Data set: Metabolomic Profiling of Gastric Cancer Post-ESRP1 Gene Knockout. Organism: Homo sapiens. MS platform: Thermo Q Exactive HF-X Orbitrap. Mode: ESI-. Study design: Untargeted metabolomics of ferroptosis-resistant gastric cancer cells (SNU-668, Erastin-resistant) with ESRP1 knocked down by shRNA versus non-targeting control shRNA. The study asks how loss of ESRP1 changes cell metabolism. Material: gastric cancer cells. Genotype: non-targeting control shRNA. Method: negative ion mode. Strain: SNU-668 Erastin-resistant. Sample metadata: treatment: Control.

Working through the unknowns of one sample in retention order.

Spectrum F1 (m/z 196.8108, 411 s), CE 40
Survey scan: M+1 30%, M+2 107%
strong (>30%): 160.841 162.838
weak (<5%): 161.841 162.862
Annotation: Likely inorganic or metal-containing ion. Estimated probability 0.80.

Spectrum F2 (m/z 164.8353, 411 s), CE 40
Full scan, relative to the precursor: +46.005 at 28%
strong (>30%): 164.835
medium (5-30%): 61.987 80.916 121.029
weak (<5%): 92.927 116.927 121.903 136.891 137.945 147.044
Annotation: Likely inorganic or metal-containing ion. Estimated probability 0.80.

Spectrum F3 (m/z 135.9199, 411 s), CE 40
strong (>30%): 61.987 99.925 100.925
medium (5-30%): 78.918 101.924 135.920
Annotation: Likely inorganic or metal-containing ion. Estimated probability 0.80. The spectrum may be mixed.

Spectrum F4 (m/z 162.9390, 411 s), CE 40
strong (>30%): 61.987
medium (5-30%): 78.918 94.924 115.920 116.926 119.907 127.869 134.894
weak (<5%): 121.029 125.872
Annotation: Likely inorganic or metal-containing ion. Estimated probability 0.80. The spectrum may be mixed.

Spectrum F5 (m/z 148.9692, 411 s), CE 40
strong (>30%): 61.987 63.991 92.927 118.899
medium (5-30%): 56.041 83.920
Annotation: Likely inorganic or metal-containing ion. Estimated probability 0.80.

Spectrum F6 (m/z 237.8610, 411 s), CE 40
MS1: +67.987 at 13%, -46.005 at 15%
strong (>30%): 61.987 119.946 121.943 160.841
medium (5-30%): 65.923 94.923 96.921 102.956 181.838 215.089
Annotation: Likely inorganic or metal-containing ion. Estimated probability 0.80.

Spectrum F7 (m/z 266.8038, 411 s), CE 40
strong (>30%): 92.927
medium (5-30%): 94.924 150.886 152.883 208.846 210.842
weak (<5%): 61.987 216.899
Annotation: Likely inorganic or metal-containing ion. Estimated probability 0.80.

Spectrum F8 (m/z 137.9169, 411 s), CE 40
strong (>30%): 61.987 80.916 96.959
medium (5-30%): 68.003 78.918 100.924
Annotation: Likely inorganic or metal-containing ion. Estimated probability 0.80. The spectrum may be mixed.

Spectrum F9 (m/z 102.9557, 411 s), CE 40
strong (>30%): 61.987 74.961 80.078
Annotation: Likely inorganic or metal-containing ion. Estimated probability 0.80.

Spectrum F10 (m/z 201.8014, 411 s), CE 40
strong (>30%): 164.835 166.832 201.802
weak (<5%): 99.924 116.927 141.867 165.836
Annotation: Likely inorganic or metal-containing ion. Estimated probability 0.80.

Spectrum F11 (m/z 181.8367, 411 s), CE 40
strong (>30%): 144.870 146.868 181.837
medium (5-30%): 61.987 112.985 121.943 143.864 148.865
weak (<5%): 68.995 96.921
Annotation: Likely inorganic or metal-containing ion. Estimated probability 0.80.

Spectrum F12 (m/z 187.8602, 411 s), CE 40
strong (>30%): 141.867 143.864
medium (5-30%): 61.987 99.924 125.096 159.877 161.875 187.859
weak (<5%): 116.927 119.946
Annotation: Likely inorganic or metal-containing ion. Estimated probability 0.80.

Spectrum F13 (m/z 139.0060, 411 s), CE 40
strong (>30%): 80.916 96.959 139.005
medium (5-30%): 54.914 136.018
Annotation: Likely inorganic or metal-containing ion. Estimated probability 0.65.

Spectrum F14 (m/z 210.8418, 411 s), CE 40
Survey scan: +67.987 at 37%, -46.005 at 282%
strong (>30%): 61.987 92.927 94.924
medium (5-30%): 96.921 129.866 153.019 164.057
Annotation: Likely inorganic or metal-containing ion. Estimated probability 0.80.

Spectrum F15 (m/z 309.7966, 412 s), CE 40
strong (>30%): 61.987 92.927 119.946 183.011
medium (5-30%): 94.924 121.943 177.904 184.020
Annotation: Likely inorganic or metal-containing ion. Estimated probability 0.80.
